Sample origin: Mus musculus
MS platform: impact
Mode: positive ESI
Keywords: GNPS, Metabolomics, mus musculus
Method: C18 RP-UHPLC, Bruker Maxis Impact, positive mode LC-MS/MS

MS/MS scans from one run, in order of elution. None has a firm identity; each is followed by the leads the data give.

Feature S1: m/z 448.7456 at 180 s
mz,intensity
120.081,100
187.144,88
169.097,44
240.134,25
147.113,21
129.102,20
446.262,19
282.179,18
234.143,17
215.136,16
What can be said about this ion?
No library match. No formula scored well. Small ions: 169.097 C8H13N2O2+, 147.113 C6H15N2O2+, 129.102 C6H13N2O+, 120.081 C8H10N+. Commonly read as 120.081 (phenylalanine immonium), though other structures fit.

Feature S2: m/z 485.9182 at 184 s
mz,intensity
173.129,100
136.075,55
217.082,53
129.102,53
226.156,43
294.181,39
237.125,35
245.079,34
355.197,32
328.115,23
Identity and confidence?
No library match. No formula scored well. Small ions: 173.129 C8H17N2O2+, 129.102 C6H13N2O+.

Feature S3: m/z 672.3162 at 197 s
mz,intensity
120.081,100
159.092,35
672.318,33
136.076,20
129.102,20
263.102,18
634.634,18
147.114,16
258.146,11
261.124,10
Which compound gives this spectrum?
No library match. No formula scored well. Small ions: 159.092 C10H11N2+, 147.114 C6H15N2O2+, 136.076 C8H10NO+, 129.102 C6H13N2O+, 120.081 C8H10N+. Commonly read as 159.092 (tryptophan immonium), 136.076 (tyrosine immonium), 120.081 (phenylalanine immonium), though other structures fit.
